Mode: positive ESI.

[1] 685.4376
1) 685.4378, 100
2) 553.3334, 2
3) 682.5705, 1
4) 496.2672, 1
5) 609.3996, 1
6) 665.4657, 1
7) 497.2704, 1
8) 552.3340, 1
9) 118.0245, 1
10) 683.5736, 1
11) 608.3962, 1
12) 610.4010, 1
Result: Best ion formula, uncertain: C42H63NaO4P+. This ion alone may not settle the call. RT 509 s.

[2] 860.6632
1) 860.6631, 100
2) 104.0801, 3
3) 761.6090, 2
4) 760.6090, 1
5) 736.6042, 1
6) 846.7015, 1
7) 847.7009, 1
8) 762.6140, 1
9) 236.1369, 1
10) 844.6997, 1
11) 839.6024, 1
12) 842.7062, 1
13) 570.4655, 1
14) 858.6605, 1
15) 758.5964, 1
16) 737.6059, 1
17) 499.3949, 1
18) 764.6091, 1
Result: Best ion formula, uncertain: C49H91NNaO9+. This ion alone may not settle the call. RT 526 s.

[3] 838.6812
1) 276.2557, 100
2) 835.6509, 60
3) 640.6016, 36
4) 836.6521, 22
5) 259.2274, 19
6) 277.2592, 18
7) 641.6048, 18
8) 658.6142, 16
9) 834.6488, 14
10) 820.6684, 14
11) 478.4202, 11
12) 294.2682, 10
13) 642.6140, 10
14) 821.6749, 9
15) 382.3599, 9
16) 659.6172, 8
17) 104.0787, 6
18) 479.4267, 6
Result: Best ion formula, uncertain: C49H92NO9+. RT 526 s.

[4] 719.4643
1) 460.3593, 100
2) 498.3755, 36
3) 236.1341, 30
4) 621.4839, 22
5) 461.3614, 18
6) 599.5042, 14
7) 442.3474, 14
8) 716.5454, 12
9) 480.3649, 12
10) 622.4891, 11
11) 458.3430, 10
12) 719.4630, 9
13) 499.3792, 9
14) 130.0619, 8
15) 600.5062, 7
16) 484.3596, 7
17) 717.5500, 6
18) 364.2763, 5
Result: Best ion formula, uncertain: C39H69NaO8P+. This scan alone may not settle the call. RT 537 s.

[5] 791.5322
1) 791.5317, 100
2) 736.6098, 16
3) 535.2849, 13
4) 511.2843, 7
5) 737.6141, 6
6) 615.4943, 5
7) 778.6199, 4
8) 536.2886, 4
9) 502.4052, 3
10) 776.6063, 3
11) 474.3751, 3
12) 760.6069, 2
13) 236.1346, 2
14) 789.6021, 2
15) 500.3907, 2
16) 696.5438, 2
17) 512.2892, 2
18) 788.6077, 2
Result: Best ion formula, uncertain: C45H75O11+. This ion alone may not settle the call. RT 465 s.

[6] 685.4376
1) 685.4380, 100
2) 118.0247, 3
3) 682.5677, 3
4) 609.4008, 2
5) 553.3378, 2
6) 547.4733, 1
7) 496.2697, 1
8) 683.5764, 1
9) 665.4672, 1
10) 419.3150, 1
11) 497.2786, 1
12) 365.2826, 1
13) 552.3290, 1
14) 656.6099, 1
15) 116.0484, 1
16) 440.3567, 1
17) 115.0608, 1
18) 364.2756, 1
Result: Best ion formula, uncertain: C42H63NaO4P+. This ion alone may not settle the call. RT 506 s.

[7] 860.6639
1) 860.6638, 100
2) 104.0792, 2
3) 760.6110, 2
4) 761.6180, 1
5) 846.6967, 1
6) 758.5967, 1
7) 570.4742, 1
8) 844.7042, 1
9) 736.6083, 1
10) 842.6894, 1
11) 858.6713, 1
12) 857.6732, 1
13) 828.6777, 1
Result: Best ion formula, uncertain: C49H91NNaO9+. This ion alone may not settle the call. RT 522 s.

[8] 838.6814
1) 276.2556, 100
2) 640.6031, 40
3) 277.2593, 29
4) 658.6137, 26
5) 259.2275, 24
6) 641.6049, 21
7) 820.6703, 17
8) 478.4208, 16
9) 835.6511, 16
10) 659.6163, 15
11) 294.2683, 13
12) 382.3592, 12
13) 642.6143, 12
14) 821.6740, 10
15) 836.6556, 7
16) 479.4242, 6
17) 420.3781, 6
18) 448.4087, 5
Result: Best ion formula, uncertain: C49H92NO9+. RT 524 s.

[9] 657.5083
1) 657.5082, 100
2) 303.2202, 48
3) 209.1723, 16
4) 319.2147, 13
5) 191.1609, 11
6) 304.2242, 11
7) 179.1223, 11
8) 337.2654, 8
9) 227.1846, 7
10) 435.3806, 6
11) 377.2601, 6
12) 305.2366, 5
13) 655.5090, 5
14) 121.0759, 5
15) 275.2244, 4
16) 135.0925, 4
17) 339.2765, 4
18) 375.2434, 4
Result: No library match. No confident formula. Fragments with one fitting formula: 121.0759 C7H9N2+. RT 471 s.

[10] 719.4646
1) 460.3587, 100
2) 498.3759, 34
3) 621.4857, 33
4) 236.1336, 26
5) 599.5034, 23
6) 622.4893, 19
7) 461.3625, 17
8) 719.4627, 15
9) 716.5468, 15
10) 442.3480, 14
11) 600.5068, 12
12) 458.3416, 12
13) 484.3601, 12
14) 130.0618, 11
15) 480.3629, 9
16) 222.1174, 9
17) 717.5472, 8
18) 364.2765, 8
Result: Best ion formula, uncertain: C39H69NaO8P+. This scan alone may not settle the call. RT 535 s.

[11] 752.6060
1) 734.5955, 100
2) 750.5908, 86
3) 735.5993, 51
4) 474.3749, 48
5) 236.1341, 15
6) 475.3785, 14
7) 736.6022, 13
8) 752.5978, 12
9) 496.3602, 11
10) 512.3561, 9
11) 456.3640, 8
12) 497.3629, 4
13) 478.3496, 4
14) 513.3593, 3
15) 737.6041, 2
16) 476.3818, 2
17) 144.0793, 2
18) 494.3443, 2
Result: Best ion formula, uncertain: C44H82NO8+. The call may need more than this one scan. RT 465 s.

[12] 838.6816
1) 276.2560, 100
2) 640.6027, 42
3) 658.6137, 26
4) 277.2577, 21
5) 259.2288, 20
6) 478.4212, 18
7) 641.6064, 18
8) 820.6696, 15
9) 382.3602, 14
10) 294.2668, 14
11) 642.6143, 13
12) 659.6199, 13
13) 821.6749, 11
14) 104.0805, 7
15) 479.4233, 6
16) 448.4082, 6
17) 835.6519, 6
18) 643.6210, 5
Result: Best ion formula, uncertain: C49H92NO9+. (p = 0.75). RT 521 s.
Assigned peaks: 259.2288 = C18H29N+• | 382.3602 = C28H46+• | 640.6027 = C43H78NO2+ | 658.6137 = C43H80NO3+ | 659.6199 = C40H83O6+ | 820.6696 = C49H90NO8+ | 821.6749 = C49H91NO8+•

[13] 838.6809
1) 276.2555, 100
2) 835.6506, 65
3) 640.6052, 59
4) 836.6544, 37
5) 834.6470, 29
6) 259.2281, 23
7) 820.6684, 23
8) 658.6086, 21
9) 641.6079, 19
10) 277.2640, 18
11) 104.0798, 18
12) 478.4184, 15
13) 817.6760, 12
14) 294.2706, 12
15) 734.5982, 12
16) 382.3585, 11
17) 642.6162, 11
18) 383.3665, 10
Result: Best ion formula, uncertain: C49H92NO9+. RT 528 s.

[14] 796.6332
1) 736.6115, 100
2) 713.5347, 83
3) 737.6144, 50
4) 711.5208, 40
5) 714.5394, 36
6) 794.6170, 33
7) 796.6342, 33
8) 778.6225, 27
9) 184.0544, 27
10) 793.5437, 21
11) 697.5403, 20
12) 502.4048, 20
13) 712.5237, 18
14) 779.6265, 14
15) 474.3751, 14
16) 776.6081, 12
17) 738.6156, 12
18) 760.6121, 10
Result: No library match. No confident formula. Mass differences fit H2O to 778.6225, 2 H2O to 760.6121, C2H4O2 to 736.6115. RT 466 s.

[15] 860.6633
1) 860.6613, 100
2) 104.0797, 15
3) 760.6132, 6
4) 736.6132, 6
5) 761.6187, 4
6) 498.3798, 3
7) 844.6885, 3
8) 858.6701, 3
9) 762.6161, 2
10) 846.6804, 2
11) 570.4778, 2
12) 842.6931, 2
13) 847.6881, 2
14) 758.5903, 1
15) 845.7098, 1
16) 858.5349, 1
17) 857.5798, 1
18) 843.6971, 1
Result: Best ion formula, uncertain: C49H91NNaO9+. This ion alone may not settle the call. RT 527 s.

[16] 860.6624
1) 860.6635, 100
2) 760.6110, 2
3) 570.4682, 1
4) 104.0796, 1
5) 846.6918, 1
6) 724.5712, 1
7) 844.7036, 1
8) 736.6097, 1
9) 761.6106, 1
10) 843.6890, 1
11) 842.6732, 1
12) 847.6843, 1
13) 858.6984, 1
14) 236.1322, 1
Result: A weak lead: HexCer 43:3;O3, C49H91NO9, [M+Na]+. This ion alone may not settle the call. (p = 0.70). RT 524 s.
Assigned peaks: 570.4682 = C31H65NNaO6+ | 760.6110 = C46H82NO7+ | 860.6635 = C49H91NNaO9+ precursor

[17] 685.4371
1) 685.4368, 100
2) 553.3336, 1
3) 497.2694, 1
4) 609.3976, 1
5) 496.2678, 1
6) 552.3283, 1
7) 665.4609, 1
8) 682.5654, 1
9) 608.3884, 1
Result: Best ion formula, uncertain: C42H63NaO4P+. This ion alone may not settle the call. RT 513 s.

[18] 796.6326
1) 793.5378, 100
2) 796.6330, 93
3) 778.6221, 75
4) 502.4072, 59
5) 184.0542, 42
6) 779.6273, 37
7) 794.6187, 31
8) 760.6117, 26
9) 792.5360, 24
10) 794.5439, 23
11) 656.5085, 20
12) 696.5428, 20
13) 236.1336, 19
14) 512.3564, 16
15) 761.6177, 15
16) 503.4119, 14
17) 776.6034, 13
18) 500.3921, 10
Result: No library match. No confident formula. Mass differences fit H2O to 778.6221, 2 H2O to 760.6117. RT 464 s.

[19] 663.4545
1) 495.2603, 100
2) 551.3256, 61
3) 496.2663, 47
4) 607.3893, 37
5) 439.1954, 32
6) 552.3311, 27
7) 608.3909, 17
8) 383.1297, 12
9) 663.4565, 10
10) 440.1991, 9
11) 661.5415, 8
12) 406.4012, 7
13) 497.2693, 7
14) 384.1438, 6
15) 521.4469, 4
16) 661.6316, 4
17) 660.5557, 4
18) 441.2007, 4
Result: Best ion formula, uncertain: C42H64O4P+. This ion alone may not settle the call. Some main peaks are unassigned, so the spectrum may be mixed. RT 513 s.

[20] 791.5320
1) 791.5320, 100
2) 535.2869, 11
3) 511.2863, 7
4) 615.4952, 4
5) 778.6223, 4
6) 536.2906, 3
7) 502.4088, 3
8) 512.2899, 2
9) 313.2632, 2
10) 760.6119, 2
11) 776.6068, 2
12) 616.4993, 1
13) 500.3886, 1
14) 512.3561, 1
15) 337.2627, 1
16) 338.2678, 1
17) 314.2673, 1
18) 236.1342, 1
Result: Best ion formula, uncertain: C45H75O11+. This ion alone may not settle the call. RT 464 s.

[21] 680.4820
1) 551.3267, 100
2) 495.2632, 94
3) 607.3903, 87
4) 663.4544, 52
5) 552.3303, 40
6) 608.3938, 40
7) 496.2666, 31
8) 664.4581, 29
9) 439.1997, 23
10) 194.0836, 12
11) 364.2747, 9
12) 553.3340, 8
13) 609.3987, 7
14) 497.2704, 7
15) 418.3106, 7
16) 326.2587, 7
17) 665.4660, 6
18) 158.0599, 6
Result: Likely Tris(2,4-di-tert-butylphenyl)phosphate, CC(C)(C)c1ccc(OP(=O)(Oc2ccc(C(C)(C)C)cc2C(C)(C)C)Oc2ccc(C(C)(C)C)cc2C(C)(C)C)c(C(C)(C)C)c1 (C42H63O4P, [M+NH4]+). Likely class: Organic phosphoric acids and derivatives. (p = 0.80). RT 510 s.
Assigned peaks: 158.0599 = C10H8NO+ | 418.3106 = C29H40NO+ | 495.2632 = C30H40O4P+ | 551.3267 = C34H48O4P+ | 607.3903 = C38H56O4P+ | 663.4544 = C42H64O4P+ | 664.4581 = C42H65O4P+•
Candidates for C42H63O4P [M+NH4]+, with the chance of each: Tris(2,4-di-tert-butylphenyl)phosphate, CC(C)(C)c1ccc(OP(=O)(Oc2ccc(C(C)(C)C)cc2C(C)(C)C)Oc2ccc(C(C)(C)C)cc2C(C)(C)C)c(C(C)(C)C)c1 (0.80) | something else (0.20)

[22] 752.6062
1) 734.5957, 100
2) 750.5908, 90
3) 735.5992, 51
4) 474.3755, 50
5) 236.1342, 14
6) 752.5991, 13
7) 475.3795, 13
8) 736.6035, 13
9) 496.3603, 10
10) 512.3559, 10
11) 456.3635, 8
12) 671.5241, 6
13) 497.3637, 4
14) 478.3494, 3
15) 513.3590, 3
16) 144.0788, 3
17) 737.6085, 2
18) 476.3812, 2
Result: Best ion formula, uncertain: C44H82NO8+. The call may need more than this one scan. RT 466 s.

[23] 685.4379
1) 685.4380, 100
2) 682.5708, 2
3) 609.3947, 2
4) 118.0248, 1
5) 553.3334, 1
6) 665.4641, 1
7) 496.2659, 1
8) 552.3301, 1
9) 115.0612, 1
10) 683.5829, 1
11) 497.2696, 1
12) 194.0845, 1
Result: Best ion formula, uncertain: C42H63NaO4P+. This ion alone may not settle the call. RT 508 s.

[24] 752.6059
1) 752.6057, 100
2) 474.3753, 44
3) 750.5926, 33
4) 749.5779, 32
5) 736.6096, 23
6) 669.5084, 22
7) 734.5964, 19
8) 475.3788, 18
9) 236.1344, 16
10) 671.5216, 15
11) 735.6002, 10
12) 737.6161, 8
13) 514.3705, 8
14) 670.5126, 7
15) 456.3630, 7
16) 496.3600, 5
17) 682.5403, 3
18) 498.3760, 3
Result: Best ion formula, uncertain: C44H82NO8+. The call may need more than this one scan. RT 498 s.

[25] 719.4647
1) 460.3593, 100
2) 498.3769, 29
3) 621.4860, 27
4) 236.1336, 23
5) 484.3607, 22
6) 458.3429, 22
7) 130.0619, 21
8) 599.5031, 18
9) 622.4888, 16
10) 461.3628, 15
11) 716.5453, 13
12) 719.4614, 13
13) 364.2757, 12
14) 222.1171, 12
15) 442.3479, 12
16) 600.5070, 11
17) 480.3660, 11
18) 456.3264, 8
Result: Best ion formula, uncertain: C39H69NaO8P+. This scan alone may not settle the call. RT 533 s.

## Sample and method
Organism or sample type: Cortinarius caperatus
Mass spectrometer: impact HD
Study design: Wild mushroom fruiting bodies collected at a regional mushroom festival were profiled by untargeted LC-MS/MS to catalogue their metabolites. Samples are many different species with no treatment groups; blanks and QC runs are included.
Extract: methanol
Material: mushroom fruiting body tissue
Setting: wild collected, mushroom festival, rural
Data set: Mount Pisgah Mushrooms 2019 Samples
